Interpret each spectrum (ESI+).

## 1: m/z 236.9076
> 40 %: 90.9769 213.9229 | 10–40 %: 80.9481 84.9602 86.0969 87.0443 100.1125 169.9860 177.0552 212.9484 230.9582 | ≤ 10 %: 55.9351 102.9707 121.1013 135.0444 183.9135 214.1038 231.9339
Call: Reads as inorganic or metal-containing ion. RT = 0.2 min

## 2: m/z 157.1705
> 40 %: 58.0658 [C3H8N+ (loss of C6H13N)] 125.0029 140.1438 [C9H18N+ (loss of NH3)] 157.1705 [C9H21N2+ precursor] | 10–40 %: 74.9314 97.0079 106.9923 | ≤ 10 %: 59.0692 69.0705 83.0494 84.0812 84.9601 97.0652 110.0717 111.9687 112.0761 139.0756 141.1473
Call: Tentatively 4-Amino-2,2,6,6-tetramethylpyridine, CC1(C)CC(N)CC(C)(C)N1 (C9H20N2, [M+H]+). RT = 0.3 min.
Candidates for C9H20N2 [M+H]+, with the chance of each: 4-Amino-2,2,6,6-tetramethylpyridine, CC1(C)CC(N)CC(C)(C)N1 (0.66); other (0.34)

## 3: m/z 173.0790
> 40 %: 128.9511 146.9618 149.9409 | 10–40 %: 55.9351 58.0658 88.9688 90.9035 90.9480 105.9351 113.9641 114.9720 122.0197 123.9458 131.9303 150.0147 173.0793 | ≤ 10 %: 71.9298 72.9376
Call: Reads as inorganic or metal-containing ion. RT = 0.3 min

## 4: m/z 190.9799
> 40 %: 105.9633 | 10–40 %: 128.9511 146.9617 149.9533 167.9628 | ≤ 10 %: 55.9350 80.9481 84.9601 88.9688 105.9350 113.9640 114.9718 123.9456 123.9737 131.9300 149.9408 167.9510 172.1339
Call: Reads as inorganic or metal-containing ion. RT = 0.3 min

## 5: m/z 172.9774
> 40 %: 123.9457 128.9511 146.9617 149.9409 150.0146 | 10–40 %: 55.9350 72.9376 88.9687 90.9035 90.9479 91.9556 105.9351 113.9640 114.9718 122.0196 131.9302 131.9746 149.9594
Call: Reads as inorganic or metal-containing ion. RT = 0.3 min

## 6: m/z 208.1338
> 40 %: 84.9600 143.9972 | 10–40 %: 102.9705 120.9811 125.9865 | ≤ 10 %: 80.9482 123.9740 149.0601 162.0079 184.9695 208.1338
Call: Tentative composition C12H18NO2+. Much of the strong signal is not assigned to this ion. RT = 0.3 min

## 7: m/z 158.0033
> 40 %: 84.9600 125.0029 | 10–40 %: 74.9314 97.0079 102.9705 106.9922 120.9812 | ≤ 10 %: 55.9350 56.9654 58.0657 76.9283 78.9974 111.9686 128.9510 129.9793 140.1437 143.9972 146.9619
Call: Probably not a sample metabolite as such: calcium adduct ion, CaC6H4N3+. RT = 0.3 min

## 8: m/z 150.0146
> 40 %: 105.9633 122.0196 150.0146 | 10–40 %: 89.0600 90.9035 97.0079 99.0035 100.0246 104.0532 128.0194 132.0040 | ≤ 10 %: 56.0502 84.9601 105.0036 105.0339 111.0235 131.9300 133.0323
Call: Precursor loses H2O to 132.0040, CO to 122.0196. RT = 0.3 min

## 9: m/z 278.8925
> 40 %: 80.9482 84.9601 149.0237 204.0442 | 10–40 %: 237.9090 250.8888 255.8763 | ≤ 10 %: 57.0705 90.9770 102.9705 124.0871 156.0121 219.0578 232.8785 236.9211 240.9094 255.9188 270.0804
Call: Reads as inorganic or metal-containing ion. This scan alone may not settle the call. RT = 0.3 min

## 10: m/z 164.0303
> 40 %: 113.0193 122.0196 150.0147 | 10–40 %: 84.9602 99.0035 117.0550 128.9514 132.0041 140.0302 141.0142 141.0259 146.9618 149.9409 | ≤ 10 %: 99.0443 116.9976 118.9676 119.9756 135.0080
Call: Precursor loses CH4O to 132.0041, C2H2O to 122.0196. RT = 0.3 min

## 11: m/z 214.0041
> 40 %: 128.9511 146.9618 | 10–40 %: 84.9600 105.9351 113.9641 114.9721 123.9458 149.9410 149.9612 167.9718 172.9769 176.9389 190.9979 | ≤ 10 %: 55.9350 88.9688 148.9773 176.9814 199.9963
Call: Reads as inorganic or metal-containing ion. RT = 0.3 min

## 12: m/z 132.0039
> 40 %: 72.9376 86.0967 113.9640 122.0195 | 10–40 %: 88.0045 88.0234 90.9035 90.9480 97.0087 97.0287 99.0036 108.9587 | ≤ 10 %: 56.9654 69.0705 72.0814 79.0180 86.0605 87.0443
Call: Unassigned. RT = 0.3 min

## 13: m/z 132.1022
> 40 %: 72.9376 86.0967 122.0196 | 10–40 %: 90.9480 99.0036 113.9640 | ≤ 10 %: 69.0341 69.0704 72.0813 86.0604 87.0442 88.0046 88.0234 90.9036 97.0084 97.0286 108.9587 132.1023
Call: C6H14NO2+; most likely C6H13NO2 as [M+H]+. No structure assigned. Much of the strong signal is not assigned to this ion. RT = 0.3 min

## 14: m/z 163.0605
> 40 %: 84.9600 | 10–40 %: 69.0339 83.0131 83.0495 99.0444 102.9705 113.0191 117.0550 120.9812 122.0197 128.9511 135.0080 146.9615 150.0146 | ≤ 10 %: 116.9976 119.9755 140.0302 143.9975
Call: Composition C6H11O5+; not identified further. Much of the strong signal is not assigned to this ion. RT = 0.3 min

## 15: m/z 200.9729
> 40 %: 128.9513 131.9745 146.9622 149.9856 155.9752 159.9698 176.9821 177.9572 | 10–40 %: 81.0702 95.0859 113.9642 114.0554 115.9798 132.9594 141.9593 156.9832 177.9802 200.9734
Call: Probably not a sample metabolite as such: iron adduct ion, FeC5H7NO4+. This scan alone may not settle the call. RT = 0.4 min

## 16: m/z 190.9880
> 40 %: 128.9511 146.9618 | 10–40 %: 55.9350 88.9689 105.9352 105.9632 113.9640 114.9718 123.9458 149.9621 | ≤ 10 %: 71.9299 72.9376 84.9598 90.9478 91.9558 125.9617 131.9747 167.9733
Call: Reads as inorganic or metal-containing ion. RT = 0.4 min

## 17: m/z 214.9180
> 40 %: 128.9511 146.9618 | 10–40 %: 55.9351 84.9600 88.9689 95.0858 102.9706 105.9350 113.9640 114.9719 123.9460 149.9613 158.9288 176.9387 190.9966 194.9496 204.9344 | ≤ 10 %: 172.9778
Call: Reads as inorganic or metal-containing ion. RT = 0.4 min

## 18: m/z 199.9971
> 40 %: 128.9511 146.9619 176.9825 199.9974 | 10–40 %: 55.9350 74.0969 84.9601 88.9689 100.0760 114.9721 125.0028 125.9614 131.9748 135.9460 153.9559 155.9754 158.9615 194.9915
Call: Reads as inorganic or metal-containing ion. RT = 0.4 min

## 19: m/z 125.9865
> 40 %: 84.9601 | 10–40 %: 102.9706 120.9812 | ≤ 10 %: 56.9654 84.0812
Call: Probably not a sample metabolite as such: calcium adduct ion, CaC3H4NO2+. RT = 0.4 min

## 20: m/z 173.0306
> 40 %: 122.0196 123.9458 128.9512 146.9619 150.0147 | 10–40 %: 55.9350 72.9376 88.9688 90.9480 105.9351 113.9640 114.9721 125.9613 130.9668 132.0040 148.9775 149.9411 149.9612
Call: Reads as inorganic or metal-containing ion. RT = 0.5 min

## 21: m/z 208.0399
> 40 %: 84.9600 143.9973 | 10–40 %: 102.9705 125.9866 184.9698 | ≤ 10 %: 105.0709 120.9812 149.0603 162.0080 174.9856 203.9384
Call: Probably not a sample metabolite as such: calcium adduct ion, CaC7H10N3O2+. RT = 0.5 min

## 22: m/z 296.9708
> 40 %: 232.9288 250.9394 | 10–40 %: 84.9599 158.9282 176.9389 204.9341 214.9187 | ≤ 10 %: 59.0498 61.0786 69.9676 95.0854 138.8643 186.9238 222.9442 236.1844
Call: Reads as inorganic or metal-containing ion. RT = 0.5 min

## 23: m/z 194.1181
> 40 %: 135.0444 [C8H7O2+ (loss of C3H9N)] 194.1181 [C11H16NO2+ precursor] | 10–40 %: 58.0657 [C3H8N+ (loss of C8H8O2)] 89.0600 | ≤ 10 %: 107.0492 [C7H7O+ (loss of C4H9NO)] 133.0864 136.0479 141.9708 142.9789 149.0602 153.0280 170.9731 171.0381
Call: Tentatively (4-carboxyphenyl)methyl-trimethylazanium, C[N+](C)(C)Cc1ccc(C(=O)O)cc1 (C11H16NO2, [M]+). RT = 0.5 min.
Candidates for C11H16NO2 [M]+, with the chance of each: (4-carboxyphenyl)methyl-trimethylazanium, C[N+](C)(C)Cc1ccc(C(=O)O)cc1 (0.56); (3-carboxyphenyl)methyl-trimethylazanium, C[N+](C)(C)Cc1cccc(C(=O)O)c1 (0.06); other (0.38)

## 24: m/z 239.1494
> 40 %: 89.0600 [C4H9O2+ (loss of C6H14O4)] | 10–40 %: 133.0862 [C6H13O3+ (loss of C4H10O3)] 195.1235 [C8H19O5+ (loss of C2H4O)] | ≤ 10 %: 50.0264 56.0427 57.0706 [C4H9+ (loss of C6H14O6)] 69.0703 71.0862 73.0288 84.9604 87.0443 90.9768 95.0859 [C7H11+ (loss of C3H12O6)] 133.1732 177.1127 202.0042 239.1491 [C10H23O6+ precursor]
Call: Likely pentaethylene glycol, OCCOCCOCCOCCOCCO (C10H22O6, [M+H]+). Likely class: Organooxygen compounds. RT = 0.6 min.
Candidates for C10H22O6 [M+H]+, with the chance of each: pentaethylene glycol, OCCOCCOCCOCCOCCO (0.75); other (0.25)

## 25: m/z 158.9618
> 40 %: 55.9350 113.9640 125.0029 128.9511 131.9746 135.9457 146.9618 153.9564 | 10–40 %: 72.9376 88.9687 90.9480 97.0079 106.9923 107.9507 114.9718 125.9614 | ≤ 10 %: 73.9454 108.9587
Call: Reads as inorganic or metal-containing ion. RT = 0.6 min

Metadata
Run details: a blank or control run
